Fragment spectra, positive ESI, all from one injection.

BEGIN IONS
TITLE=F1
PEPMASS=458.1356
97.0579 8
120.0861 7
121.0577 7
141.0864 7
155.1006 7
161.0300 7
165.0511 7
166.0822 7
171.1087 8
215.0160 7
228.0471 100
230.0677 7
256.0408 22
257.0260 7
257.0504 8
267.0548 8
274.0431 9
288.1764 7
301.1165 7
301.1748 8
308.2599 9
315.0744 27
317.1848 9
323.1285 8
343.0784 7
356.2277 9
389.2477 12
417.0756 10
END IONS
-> Unassigned. Retention 291 s.

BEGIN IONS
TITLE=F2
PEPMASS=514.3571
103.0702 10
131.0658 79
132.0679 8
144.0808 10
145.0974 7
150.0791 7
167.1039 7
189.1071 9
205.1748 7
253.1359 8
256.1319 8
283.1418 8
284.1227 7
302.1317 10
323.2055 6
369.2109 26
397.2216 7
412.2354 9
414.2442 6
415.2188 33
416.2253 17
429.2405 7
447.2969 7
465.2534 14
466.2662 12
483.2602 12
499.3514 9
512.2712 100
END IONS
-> Tentative composition C24H52NO10+. Another ion of the same compound would help confirm this. Much of the strong signal is not assigned to this ion. Retention 301 s.

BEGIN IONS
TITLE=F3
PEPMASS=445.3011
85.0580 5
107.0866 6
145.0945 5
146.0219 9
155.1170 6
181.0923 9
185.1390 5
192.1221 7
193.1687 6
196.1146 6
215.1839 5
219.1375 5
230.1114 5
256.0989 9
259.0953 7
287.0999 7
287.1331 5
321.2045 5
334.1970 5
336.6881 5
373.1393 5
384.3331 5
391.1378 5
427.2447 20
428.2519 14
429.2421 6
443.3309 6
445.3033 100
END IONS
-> By mass alone: 155.1170 C8H15N2O+, 145.0945 C6H13N2O2+. Retention 320 s.

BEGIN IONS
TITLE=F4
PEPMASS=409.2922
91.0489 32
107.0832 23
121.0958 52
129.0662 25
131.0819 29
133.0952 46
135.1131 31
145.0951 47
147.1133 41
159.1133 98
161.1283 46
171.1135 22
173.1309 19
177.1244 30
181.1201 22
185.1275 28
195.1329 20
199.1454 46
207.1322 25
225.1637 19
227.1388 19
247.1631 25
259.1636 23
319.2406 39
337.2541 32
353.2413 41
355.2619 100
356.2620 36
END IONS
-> The ion is C24H41O5+. Much of the strong signal is not assigned to this ion. Retention 320 s.

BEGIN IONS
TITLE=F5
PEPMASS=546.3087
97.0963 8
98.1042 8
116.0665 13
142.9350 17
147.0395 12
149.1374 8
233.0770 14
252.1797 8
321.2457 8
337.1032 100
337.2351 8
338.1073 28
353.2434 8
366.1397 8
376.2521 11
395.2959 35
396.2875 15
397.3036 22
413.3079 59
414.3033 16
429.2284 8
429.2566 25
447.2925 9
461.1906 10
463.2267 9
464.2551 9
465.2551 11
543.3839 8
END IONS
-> Tentative composition C27H48NO8S+. A better scan would help confirm this. Retention 326 s.

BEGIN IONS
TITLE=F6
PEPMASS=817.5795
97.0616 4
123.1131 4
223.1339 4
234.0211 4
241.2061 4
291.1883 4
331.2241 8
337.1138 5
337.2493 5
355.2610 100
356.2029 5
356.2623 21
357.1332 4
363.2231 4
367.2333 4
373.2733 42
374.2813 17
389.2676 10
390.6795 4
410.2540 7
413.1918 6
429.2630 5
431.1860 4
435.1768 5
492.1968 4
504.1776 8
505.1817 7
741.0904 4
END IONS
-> The ion is C48H81O10+. A better scan would help confirm this. Estimated probability 0.98. Retention 328 s.
Fragment ions: 435.1768 C26H27O6+; 429.2630 C19H41O10+; 413.1918 C24H29O6+; 355.2610 C24H35O2+; 337.2493 C24H33O+; 331.2241 C21H31O3+
Structure candidates for C24H40O5 [2M+H]+, most likely first: Muricholic acid, CC(CCC(=O)O)C1CCC2C3C(O)C(O)C4CC(O)CCC4(C)C3CCC12C 0.30; CC(CCC(=O)O)C1CCC2C3C(O)CC4CC(O)CCC4(C)C3C(O)CC12C 0.07; other 0.63

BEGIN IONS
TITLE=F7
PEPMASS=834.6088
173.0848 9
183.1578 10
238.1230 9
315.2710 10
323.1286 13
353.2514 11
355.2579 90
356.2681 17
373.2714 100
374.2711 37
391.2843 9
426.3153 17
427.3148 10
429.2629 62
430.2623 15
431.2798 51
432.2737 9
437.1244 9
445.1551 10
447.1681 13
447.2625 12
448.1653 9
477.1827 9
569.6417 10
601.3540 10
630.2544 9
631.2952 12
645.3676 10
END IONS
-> Tentative composition C48H84NO10+. Estimated probability 0.59. Retention 328 s.
Fragment ions: 447.2625 C33H35O+; 431.2798 C29H37NO2+•; 430.2623 C18H40NO10+; 429.2629 C19H41O10+; 427.3148 C28H43O3+; 426.3153 C24H44NO5+; 373.2714 C24H37O3+; 356.2681 C24H36O2+•; 355.2579 C24H35O2+; 323.1286 C13H23O9+

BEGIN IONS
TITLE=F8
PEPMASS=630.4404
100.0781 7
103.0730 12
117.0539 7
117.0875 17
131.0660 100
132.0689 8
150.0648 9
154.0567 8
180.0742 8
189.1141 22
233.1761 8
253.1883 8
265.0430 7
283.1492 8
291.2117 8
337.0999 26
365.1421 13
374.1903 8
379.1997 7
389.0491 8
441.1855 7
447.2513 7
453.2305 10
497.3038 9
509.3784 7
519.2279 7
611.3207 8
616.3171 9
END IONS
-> By mass alone: 117.0539 C5H9O3+. Retention 333 s.

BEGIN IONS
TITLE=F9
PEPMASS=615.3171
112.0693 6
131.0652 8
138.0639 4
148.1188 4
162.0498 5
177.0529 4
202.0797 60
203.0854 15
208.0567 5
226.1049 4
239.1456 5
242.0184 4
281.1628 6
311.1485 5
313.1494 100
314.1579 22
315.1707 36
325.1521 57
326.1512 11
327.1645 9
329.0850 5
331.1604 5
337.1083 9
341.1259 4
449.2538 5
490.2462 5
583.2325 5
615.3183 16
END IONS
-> [M+Na]+ of C33H44N4O6; best candidate, uncertain: Urobilinogen, CCC1=C(C)C(Cc2[nH]c(Cc3[nH]c(CC4NC(=O)C(C)=C4CC)c(C)c3CCC(=O)O)c(CCC(=O)O)c2C)NC1=O. Class: Tetrapyrroles and derivatives. Estimated probability 0.53. Retention 337 s.
Fragment ions: 490.2462 C32H32N3O2+ (CH12NNaO4 lost); 341.1259 C22H17N2O2+; 326.1512 C23H20NO+; 281.1628 C18H21N2O+; 226.1049 C11H16NO4+; 202.0797 C7H12N3O4+; 177.0529 C10H9O3+; 138.0639 C6H8N3O+
Structure candidates for C33H44N4O6 [M+Na]+, most likely first: Urobilinogen, CCC1=C(C)C(Cc2[nH]c(Cc3[nH]c(CC4NC(=O)C(C)=C4CC)c(C)c3CCC(=O)O)c(CCC(=O)O)c2C)NC1=O 0.53; CCC1=C(C)C(Cc2[nH]c(Cc3[nH]c(CC4NC(=O)C(CC)=C4C)c(C)c3CCC(=O)O)c(CCC(=O)O)c2C)NC1=O 0.16; other 0.31

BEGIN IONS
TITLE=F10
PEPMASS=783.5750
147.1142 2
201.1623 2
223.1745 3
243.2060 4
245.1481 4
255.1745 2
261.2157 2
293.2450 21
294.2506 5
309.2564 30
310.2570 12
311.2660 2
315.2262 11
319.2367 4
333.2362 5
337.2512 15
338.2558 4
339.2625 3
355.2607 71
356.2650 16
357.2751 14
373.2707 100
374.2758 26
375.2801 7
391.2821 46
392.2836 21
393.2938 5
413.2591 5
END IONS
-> Tentative composition C48H79O8+. The call may need more than this one scan. Estimated probability 0.61. Retention 356 s.
Fragment ions: 393.2938 C24H41O4+; 391.2821 C24H39O4+; 373.2707 C24H37O3+; 357.2751 C24H37O2+; 355.2607 C24H35O2+; 337.2512 C24H33O+; 319.2367 C24H31+; 315.2262 C21H31O2+; 309.2564 C23H33+; 293.2450 C19H33O2+
Structure candidates for C48H78O8 [M+H]+, most likely first: CC(CCC(=O)O)C1CCC2C3C(O)CC4CC(OC(=O)CCC(C)C5CCC6C7C(O)CC8CC(O)CCC8(C)C7CC(O)C56C)CCC4(C)C3CCC12C 0.20; CC(CCC(=O)OC1CCC2(C)C(C1)CC(O)C1C2CC(O)C2(C)C(C(C)CCC(=O)O)CCC12)C1CCC2C3CCC4CC(O)CCC4(C)C3CC(O)C12C 0.05; CC(CCC(=O)OC1CCC2(C)C(C1)CC(O)C1C2CC(O)C2(C)C(C(C)CCC(=O)O)CCC12)C1CCC2C3C(O)CC4CC(O)CCC4(C)C3CCC12C 0.04; other 0.71

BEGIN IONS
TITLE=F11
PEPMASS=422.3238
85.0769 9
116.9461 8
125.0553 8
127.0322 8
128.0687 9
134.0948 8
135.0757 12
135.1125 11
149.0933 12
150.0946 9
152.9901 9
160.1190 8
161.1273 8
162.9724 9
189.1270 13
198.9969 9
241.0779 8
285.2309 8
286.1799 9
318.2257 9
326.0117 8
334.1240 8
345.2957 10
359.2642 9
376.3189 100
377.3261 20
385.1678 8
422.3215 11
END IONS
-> By mass alone: 134.0948 C9H12N+. Tentative formulas, best first: C25H44NO4+ (29% of fragment height). Retention 360 s.

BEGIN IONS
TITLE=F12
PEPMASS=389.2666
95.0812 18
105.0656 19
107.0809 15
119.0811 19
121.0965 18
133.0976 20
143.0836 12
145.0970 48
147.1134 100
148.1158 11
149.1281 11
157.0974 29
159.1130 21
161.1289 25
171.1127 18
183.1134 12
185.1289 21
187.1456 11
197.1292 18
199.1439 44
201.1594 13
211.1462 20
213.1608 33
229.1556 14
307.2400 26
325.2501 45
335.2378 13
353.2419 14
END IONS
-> Tentative composition C24H37O4+. Another ion of the same compound would help confirm this. Much of the strong signal is not assigned to this ion. Retention 362 s.

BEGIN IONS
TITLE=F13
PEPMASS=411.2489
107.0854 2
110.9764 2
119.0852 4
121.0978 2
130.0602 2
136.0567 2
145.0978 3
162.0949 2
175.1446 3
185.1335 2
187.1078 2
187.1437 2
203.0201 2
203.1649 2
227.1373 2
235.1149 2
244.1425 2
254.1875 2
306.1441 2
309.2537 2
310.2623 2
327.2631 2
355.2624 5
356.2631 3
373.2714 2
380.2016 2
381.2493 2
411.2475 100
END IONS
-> Tentative composition C24H36NaO4+. Retention 362 s.

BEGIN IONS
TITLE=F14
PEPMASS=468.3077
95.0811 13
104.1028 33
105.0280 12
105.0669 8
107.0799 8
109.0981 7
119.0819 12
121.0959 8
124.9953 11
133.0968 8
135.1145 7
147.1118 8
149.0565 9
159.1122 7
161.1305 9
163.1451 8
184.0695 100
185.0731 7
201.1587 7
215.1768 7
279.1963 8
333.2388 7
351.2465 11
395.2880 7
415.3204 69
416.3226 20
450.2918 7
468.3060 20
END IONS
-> Tentative composition C22H47NO7P+. The call may need more than this one scan. Retention 369 s.

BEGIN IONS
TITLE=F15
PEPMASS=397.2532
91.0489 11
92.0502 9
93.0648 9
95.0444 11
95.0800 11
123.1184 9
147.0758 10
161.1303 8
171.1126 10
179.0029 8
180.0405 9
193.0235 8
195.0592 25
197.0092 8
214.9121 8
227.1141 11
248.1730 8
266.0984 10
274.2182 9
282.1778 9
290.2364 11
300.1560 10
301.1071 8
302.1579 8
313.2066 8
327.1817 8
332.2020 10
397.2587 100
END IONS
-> By mass alone: 161.1303 C12H17+. Retention 373 s.

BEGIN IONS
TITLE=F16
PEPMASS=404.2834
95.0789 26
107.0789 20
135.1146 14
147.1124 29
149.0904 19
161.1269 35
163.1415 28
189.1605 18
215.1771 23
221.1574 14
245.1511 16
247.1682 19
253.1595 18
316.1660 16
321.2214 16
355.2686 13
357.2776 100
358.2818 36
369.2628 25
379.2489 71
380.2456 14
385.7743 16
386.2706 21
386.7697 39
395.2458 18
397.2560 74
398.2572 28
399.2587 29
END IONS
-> Losses from the precursor: H2O to 386.2706. By mass alone: 163.1415 C7H19N2O2+. Retention 378 s.

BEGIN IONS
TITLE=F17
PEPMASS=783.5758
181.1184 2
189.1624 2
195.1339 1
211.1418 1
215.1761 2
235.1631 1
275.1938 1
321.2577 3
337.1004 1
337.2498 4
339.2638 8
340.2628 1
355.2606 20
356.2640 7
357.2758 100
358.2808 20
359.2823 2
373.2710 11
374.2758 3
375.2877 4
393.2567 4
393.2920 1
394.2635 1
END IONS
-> [M+H]+ of C48H78O8; a weak lead is CC(CCC(=O)O)C1CCC2C3C(O)CC4CC(OC(=O)CCC(C)C5CCC6C7C(O)CC8CC(O)CCC8(C)C7CC(O)C56C)CCC4(C)C3CCC12C or something close to it. Estimated probability 0.51. Retention 380 s.
Fragment ions: 373.2710 C24H37O3+; 357.2758 C24H37O2+; 355.2606 C24H35O2+; 339.2638 C24H35O+; 337.2498 C24H33O+
Structure candidates for C48H78O8 [M+H]+, most likely first: CC(CCC(=O)O)C1CCC2C3C(O)CC4CC(OC(=O)CCC(C)C5CCC6C7C(O)CC8CC(O)CCC8(C)C7CC(O)C56C)CCC4(C)C3CCC12C 0.38; CC(CCC(=O)OC1CCC2(C)C(C1)CC(O)C1C2CC(O)C2(C)C(C(C)CCC(=O)O)CCC12)C1CCC2C3CCC4CC(O)CCC4(C)C3CC(O)C12C 0.10; CC(CCC(=O)OC1CCC2(C)C(C1)CC(O)C1C2CC(O)C2(C)C(C(C)CCC(=O)O)CCC12)C1CCC2C3C(O)CC4CC(O)CCC4(C)C3CCC12C 0.07; other 0.45

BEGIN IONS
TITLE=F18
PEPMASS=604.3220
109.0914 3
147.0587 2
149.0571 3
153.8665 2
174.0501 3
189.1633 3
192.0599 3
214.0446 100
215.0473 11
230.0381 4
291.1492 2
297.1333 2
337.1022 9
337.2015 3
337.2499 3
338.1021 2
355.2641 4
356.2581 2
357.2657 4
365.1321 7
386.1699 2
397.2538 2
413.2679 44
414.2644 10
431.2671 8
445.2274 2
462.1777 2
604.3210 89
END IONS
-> Tentative composition C34H47NNaO7+. Estimated probability 0.64. Retention 384 s.
Fragment ions: 604.3210 C34H47NNaO7+ (precursor); 214.0446 C10H9NNaO3+

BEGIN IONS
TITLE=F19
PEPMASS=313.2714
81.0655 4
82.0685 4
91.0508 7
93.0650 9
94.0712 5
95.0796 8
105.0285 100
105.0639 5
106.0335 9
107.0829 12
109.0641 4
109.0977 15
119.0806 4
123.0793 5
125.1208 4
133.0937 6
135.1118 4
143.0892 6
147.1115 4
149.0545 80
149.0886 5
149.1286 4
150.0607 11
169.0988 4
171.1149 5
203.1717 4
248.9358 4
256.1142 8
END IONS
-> Tentative composition C19H37O3+. Possibly formed in the source. Much of the strong signal is not assigned to this ion. Retention 391 s.

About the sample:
Organism: Mus musculus
MS platform: maXis
Material: feces
Strain: C57BL/6NHsd
Study: Letrozole Treated Mice Fecal Metabolome
